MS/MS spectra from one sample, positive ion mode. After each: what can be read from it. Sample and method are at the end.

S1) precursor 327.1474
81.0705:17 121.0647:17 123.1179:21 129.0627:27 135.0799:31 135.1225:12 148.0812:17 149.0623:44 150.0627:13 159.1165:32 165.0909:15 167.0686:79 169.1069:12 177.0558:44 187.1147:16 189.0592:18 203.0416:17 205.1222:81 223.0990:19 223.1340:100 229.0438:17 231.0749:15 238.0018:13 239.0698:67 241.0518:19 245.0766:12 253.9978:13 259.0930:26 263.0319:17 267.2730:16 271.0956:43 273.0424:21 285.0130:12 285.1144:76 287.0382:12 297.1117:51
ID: Small ions: 159.1165 C12H15+, 123.1179 C9H15+, 81.0705 C6H9+. Retention 1.9 min.

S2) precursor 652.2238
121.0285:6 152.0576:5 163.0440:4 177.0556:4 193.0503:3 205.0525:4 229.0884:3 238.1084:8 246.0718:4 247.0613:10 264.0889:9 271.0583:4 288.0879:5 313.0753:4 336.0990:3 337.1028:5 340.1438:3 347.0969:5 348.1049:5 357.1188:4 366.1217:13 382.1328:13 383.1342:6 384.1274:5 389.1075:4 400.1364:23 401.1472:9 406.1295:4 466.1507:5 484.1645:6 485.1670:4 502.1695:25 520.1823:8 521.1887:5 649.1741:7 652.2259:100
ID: Likely formula C30H37NO15 ([M+H]+, ion C30H38NO15+). A better scan would help confirm this. Confidence 0.77. Retention 1.9 min.
Fragment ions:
- m/z 652.2259 precursor
- m/z 520.1823 C25H30NO11+
- m/z 502.1695 C25H28NO10+
- m/z 485.1670 C22H29O12+
- m/z 484.1645 C18H30NO14+
- m/z 466.1507 C18H28NO13+
- m/z 400.1364 C21H22NO7+
- m/z 389.1075 C16H21O11+
- m/z 384.1274 C17H22NO9+
- m/z 382.1328 C14H24NO11+
- m/z 366.1217 C10H24NO13+
- m/z 357.1188 C16H21O9+
- m/z 347.0969 C14H19O10+
- m/z 313.0753 C10H17O11+
- m/z 288.0879 C15H14NO5+
- m/z 271.0583 C15H11O5+
- m/z 247.0613 C13H11O5+
- m/z 238.1084 C12H16NO4+
- m/z 193.0503 C10H9O4+
- m/z 177.0556 C10H9O3+
- m/z 121.0285 C7H5O2+

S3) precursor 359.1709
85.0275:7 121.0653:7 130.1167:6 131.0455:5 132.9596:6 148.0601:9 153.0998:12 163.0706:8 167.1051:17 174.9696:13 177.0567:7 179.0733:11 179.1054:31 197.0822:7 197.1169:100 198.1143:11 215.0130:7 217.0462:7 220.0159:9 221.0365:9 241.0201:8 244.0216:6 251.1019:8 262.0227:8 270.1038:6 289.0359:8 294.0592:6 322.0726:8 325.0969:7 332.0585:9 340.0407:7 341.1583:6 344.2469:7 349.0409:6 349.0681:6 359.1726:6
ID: Ion formula probably C17H27O8+. A better scan would help confirm this. Confidence 0.71. Retention 2.0 min.
Fragment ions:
- m/z 359.1726 precursor
- m/z 341.1583 C17H25O7+ (H2O lost)
- m/z 197.1169 C11H17O3+
- m/z 197.0822 C10H13O4+
- m/z 179.1054 C11H15O2+
- m/z 167.1051 C10H15O2+
- m/z 121.0653 C8H9O+
- m/z 85.0275 C4H5O2+

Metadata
Sample origin: Citrus sinensis
Mass spectrometer: maXis 4G
Preparation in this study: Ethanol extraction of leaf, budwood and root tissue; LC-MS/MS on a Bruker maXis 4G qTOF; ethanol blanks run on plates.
Disease rating: 4
Strain: Valencia scion
Genotype: rootstock Swingle
Setting: orchard grove
Health: Sick
Extract: ethanol
Material: Leaf
Dataset: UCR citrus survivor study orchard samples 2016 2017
